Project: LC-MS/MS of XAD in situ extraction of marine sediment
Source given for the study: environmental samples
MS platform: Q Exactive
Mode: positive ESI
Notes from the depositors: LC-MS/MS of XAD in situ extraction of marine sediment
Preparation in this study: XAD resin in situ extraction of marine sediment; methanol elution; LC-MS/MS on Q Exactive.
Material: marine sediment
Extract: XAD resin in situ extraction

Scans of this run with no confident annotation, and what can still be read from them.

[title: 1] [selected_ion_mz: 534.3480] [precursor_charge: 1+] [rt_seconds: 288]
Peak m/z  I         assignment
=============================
87.045    1004      C4H7O2+
89.060    9189      C4H9O2+
103.076   10000     C5H11O2+ from *CCOCCOC
117.091   460       C6H13O2+
133.086   6484      C6H13O3+
147.102   3467      C7H15O3+ from *CCOCCOCCOC
177.112   1323      C8H17O4+
517.320   670
534.355   550       C23H52NO12+ precursor
END
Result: Likely COCCOCCOCCOCCOCCOCCOCCOCCOCCOCCOCCO (C23H48O12, [M+NH4]+). Confidence 0.77.
Chance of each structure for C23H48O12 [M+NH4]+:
COCCOCCOCCOCCOCCOCCOCCOCCOCCOCCOCCO, p=0.77
not listed, p=0.23

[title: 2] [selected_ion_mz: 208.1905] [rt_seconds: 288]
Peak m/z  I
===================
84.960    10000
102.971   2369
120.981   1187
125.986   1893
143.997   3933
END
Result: Ion formula probably C10H26NO3+. The call may need more than this one scan. Some main peaks are unassigned, so the spectrum may be mixed.

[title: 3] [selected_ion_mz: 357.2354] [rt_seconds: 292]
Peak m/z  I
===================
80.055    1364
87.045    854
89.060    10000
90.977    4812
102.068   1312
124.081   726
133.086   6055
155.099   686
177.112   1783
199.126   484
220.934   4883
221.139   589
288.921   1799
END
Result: By mass alone: 133.086 C6H13O3+, 89.060 C4H9O2+, 87.045 C4H7O2+.

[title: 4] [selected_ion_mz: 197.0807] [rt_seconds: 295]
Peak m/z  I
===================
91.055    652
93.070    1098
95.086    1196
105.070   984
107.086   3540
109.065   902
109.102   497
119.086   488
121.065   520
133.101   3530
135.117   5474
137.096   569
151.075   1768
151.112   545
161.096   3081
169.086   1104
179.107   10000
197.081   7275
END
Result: Composition C10H13O4+; not identified further. This scan alone may not settle the call.

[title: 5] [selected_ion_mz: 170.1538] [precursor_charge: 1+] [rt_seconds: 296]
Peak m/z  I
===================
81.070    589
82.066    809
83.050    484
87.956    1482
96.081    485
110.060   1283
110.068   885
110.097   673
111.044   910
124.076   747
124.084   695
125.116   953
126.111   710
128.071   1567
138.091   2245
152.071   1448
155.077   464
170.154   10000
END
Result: C10H20NO+; most likely C10H19NO as [M+H]+. No structure assigned.

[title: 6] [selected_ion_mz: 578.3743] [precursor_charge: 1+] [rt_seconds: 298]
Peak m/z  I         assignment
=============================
87.045    1249      C4H7O2+
89.060    9658      C4H9O2+
103.076   10000     C5H11O2+ from *CCOCCOC
117.091   495       C6H13O2+
131.070   488       C6H11O3+
133.086   6211      C6H13O3+
147.102   3289      C7H15O3+ from *CCOCCOCCOC
177.112   1592      C8H17O4+
561.346   602
END
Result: Likely COCCOCCOCCOCCOCCOCCOCCOCCOCCOCCOCCOCCO (C25H52O13, [M+NH4]+). Confidence 0.70.
Chance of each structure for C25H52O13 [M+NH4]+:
COCCOCCOCCOCCOCCOCCOCCOCCOCCOCCOCCOCCO, p=0.70
not listed, p=0.30

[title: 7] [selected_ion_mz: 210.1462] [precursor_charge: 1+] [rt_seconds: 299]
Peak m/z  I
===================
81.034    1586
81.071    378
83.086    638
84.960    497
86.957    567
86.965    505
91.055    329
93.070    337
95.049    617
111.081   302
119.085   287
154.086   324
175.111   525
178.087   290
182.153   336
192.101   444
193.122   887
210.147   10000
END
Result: Losses from the precursor: CO to 182.153. By mass alone: 83.086 C6H11+.

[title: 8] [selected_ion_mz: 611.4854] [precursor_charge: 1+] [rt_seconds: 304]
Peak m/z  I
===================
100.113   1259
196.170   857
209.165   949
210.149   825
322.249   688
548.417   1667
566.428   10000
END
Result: Losses from the precursor: C2H7N to 566.428. By mass alone: 100.113 C6H14N+.

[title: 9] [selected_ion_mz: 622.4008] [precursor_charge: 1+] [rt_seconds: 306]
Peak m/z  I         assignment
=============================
87.045    1714      C4H7O2+
89.060    10000     C4H9O2+
103.076   9727      C5H11O2+
117.091   801       C6H13O2+
131.070   541       C6H11O3+
133.086   6870      C6H13O3+
147.102   3594      C7H15O3+
177.112   1333      C8H17O4+
605.377   550       C27H57O14+ (loss of NH3)
END
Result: Tentatively COCCOCCOCCOCCOCCOCCOCCOCCOCCOCCOCCOCCOCCO (C27H56O14, [M+NH4]+). Class: Organooxygen compounds. Confidence 0.64.
Chance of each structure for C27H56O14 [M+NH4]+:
COCCOCCOCCOCCOCCOCCOCCOCCOCCOCCOCCOCCOCCO, p=0.64
not listed, p=0.36

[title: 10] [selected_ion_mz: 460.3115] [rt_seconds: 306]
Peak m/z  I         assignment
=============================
80.948    478
89.060    1724      C4H9O2+ from *COCCOC
103.076   10000     C5H11O2+ from *CCOCCOC
133.086   997       C6H13O3+ from *COCCOCCOC
147.102   3022      C7H15O3+ from *CCOCCOCCOC
256.907   439
324.894   1036
460.311   886       C20H46NO10+ precursor
END
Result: Likely COCCOCCOCCOCCOCCOCCOCCOCCOCCOC (C20H42O10, [M+NH4]+). Class: Organooxygen compounds. Confidence 0.71.
Chance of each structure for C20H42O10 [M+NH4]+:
COCCOCCOCCOCCOCCOCCOCCOCCOCCOC, p=0.71
not listed, p=0.29

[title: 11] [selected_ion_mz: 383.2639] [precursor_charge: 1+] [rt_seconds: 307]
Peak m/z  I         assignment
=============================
75.045    7642      C3H7O2+
80.948    2122
91.039    1015      C3H7O3+
93.035    759
97.065    4388      C6H9O+
99.081    2302      C6H11O+
113.060   3540      C6H9O2+
115.076   7642      C6H11O2+
117.091   2627      C6H13O2+
123.081   946       C8H11O+
133.086   10000     C6H13O3+
173.117   4873      C9H17O3+
173.131   890
191.128   2737      C9H19O4+
209.115   961
214.065   768
249.170   1487      C12H25O5+
280.227   1132
END
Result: C18H39O8+; most likely C18H38O8 as [M+H]+. No structure assigned. Class: Organooxygen compounds. Confidence 0.90.

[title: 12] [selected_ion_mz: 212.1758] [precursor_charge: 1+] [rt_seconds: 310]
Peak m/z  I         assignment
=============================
152.143   3950      C10H18N+ (loss of CH4N2O)
170.154   10000     C10H20NO+ (loss of CH2N2)
212.176   8013      C11H22N3O+ precursor
END
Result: C11H22N3O+; most likely C11H21N3O as [M+H]+. No structure assigned. Confidence 0.82.

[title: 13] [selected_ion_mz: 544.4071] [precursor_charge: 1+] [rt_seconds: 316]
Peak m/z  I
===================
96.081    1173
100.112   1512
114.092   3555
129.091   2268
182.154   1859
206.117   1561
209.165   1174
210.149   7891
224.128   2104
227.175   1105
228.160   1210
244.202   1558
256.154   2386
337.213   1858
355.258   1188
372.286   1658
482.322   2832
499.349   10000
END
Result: By mass alone: 129.091 C7H13O2+, 114.092 C6H12NO+, 100.112 C6H14N+, 96.081 C6H10N+.

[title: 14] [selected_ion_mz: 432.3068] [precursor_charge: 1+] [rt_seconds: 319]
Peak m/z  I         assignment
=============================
100.113   1575      C6H14N+
111.044   666       C6H7O2+
128.071   917       C6H10NO2+
140.071   453       C7H10NO2+
182.154   2059      C11H20NO+
210.149   10000     C12H20NO2+
227.175   774       C12H23N2O2+
228.159   1841      C12H22NO3+
242.175   1644      C13H24NO3+
259.202   438       C13H27N2O3+
337.212   3125      C18H29N2O4+ (loss of C3H13NO2)
355.223   1263      C18H31N2O5+ (loss of C3H11NO)
369.238   3708      C19H33N2O5+ (loss of C2H9NO)
387.249   4146      C19H35N2O6+ (loss of C2H7N)
END
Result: Ion formula probably C21H42N3O6+. Confidence 0.71.

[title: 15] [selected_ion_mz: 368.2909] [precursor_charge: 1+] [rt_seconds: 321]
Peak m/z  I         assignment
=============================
98.097    1207      C6H12N+
161.132   1256      C12H17+
178.159   1216      C12H20N+
196.170   887       C12H22NO+
305.222   3838      C18H29N2O2+ (loss of C2H9NO)
323.233   10000     C18H31N2O3+ (loss of C2H7N)
END
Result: C20H38N3O3+; most likely C20H37N3O3 as [M+H]+. No structure assigned. Confidence 0.81.

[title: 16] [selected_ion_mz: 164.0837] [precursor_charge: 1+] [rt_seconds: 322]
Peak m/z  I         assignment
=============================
83.086    7090      C6H11+ (loss of CH4ClNO)
85.102    776       C6H13+ (loss of CH2ClNO)
86.060    536       C4H8NO+ (loss of C3H7Cl)
86.097    2075      C5H12N+ (loss of C2H3ClO)
100.025   972
105.070   3545
110.097   325       C7H12N+ (loss of H3ClO)
111.081   2891
112.036   315
121.041   856       C5H10ClO+ (loss of C2H5N)
122.097   1271
128.107   1212      C7H14NO+ (loss of HCl)
129.091   388
164.083   10000     C7H15ClNO+ precursor
END
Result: Ion formula probably C7H15ClNO+. Confidence 0.59.
Chance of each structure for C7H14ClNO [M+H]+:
7-chloroheptanamide, NC(=O)CCCCCCCl, p=0.23
not listed, p=0.77

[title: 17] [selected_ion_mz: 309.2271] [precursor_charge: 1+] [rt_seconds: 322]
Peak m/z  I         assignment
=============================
95.086    705       C7H11+
97.066    752       C6H9O+
107.086   1089      C8H11+
109.102   712       C8H13+
117.091   10000     C6H13O2+
119.086   864       C9H11+
126.053   3738
147.117   1410      C11H15+
165.128   1415      C11H17O+
175.133   1802      C9H19O3+
184.170   5107
189.090   831
206.151   4006
245.070   914
251.209   5645
273.149   782
291.160   911
292.192   1672
END
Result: Ion formula probably C15H33O6+. The call may need more than this one scan. Confidence 0.75.
Chance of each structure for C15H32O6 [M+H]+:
OCCCOCCCOCCCOCCCOCCCO, p=0.07
PPG (5), CC(O)COC(C)COC(C)COC(C)COC(C)CO, p=0.03
not listed, p=0.90

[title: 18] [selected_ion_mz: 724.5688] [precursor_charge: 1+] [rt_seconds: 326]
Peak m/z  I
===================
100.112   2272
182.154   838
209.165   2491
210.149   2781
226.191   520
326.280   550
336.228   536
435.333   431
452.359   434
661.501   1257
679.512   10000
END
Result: Losses from the precursor: C2H7N to 679.512. By mass alone: 100.112 C6H14N+.

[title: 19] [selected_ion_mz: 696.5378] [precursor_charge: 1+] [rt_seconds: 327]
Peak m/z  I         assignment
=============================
100.113   2361      C6H14N+
182.154   876       C11H20NO+
209.165   2299      C12H21N2O+
210.149   2756      C12H20NO2+
226.192   491       C12H24N3O+
326.280   500       C18H36N3O2+
336.228   448       C18H30N3O3+
661.502   1109      C36H65N6O5+ (loss of H2O + NH3)
679.512   10000     C36H67N6O6+ (loss of NH3)
END
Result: Tentatively O=C1CCCCC(=O)NCCCCCCNC(=O)CCCCC(=O)NCCCCCCNC(=O)CCCCC(=O)NCCCCCCN1 (C36H66N6O6, [M+NH4]+). Confidence 0.57.
Chance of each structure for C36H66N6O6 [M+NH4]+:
O=C1CCCCC(=O)NCCCCCCNC(=O)CCCCC(=O)NCCCCCCNC(=O)CCCCC(=O)NCCCCCCN1, p=0.57
not listed, p=0.43

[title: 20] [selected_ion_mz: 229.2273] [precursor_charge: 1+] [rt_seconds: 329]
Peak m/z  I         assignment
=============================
127.112   444       C8H15O+ from *C(=O)CCCCCCC
184.170   10000     C11H22NO+ (loss of C2H7N)
229.227   3528      C13H29N2O+ precursor
END
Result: Likely N-[3-(dimethylamino)propyl]octanamide, CCCCCCCC(=O)NCCCN(C)C (C13H28N2O, [M+H]+). Class: Fatty Acyls. Confidence 0.77.
Chance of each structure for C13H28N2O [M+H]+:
N-[3-(dimethylamino)propyl]octanamide, CCCCCCCC(=O)NCCCN(C)C, p=0.77
not listed, p=0.23

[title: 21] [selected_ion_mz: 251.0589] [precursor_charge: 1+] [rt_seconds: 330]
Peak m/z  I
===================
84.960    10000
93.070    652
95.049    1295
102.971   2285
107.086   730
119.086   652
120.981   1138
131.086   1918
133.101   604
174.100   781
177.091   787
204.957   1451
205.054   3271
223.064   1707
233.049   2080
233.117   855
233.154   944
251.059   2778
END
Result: Losses from the precursor: H2O to 233.049, CO to 223.064, CH2O2 to 205.054. By mass alone: 131.086 C10H11+, 119.086 C9H11+, 107.086 C8H11+, 95.049 C6H7O+, 93.070 C7H9+.

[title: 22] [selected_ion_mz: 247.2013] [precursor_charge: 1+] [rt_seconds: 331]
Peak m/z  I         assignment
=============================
97.102    560       C7H13+
107.086   860       C8H11+
124.087   2920
125.096   1115      C8H13O+
135.081   1052      C9H11O+
153.091   749
170.118   10000     C9H16NO2+ (loss of C3H11NO)
202.143   2959      C10H20NO3+ (loss of C2H7N)
203.128   1033
END
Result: Ion formula probably C12H27N2O3+. Confidence 0.63.

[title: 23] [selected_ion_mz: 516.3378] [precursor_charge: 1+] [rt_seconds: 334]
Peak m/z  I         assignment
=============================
85.065    1552      C5H9O+
87.045    5024      C4H7O2+
89.060    10000     C4H9O2+
90.911    448
117.091   1128      C6H13O2+
129.091   2886      C7H13O2+
131.071   558       C6H11O3+
133.086   5171      C6H13O3+
173.118   850       C9H17O3+
177.112   1304      C8H17O4+
189.175   422
308.008   401
388.890   502
404.677   411
434.462   408
478.040   569
END
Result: Ion formula probably C23H50NO11+. Confidence 0.67.
Chance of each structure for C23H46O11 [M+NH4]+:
C=CCOCCOCCOCCOCCOCCOCCOCCOCCOCCOCCO, p=0.15
C=C(C)OCCOCCOCCOCCOCCOCCOCCOCCOCCOCCO (in silico), p=0.07
not listed, p=0.78

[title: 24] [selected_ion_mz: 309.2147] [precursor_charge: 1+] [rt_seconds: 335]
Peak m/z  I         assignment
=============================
81.070    302       C6H9+
111.045   248       C6H7O2+
117.091   714       C6H13O2+
123.081   246       C8H11O+
126.053   4126      C4H9NNaO2+
147.117   423       C11H15+
184.170   4473      C11H22NO+
206.152   4666      C11H21NNaO+
251.210   5791      C13H28N2NaO+ (loss of C2H2O2)
251.236   324
291.158   326
309.215   10000     C15H30N2NaO3+ precursor
END
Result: Tentatively carboxymethyl-dimethyl-[3-(octanoylamino)propyl]azanium, CCCCCCCC(=O)NCCC[N+](C)(C)CC(=O)[O-] (C15H30N2O3, [M+Na]+). Class: Carboxylic acids and derivatives. Confidence 0.69.
Chance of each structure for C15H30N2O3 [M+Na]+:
carboxymethyl-dimethyl-[3-(octanoylamino)propyl]azanium, CCCCCCCC(=O)NCCC[N+](C)(C)CC(=O)[O-], p=0.69
not listed, p=0.31

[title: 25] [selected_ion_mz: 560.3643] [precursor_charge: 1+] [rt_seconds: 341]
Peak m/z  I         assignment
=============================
85.065    2313      C5H9O+
87.045    5806      C4H7O2+
89.060    10000     C4H9O2+
117.091   999       C6H13O2+
129.091   2832      C7H13O2+
131.071   514       C6H11O3+
133.086   6689      C6H13O3+
173.117   1327      C9H17O3+
177.112   1362      C8H17O4+
543.341   417
END
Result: Tentatively C=CCOCCOCCOCCOCCOCCOCCOCCOCCOCCOCCOCCO (C25H50O12, [M+NH4]+). Confidence 0.62.
Chance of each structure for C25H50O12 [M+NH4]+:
C=CCOCCOCCOCCOCCOCCOCCOCCOCCOCCOCCOCCO, p=0.62
not listed, p=0.38
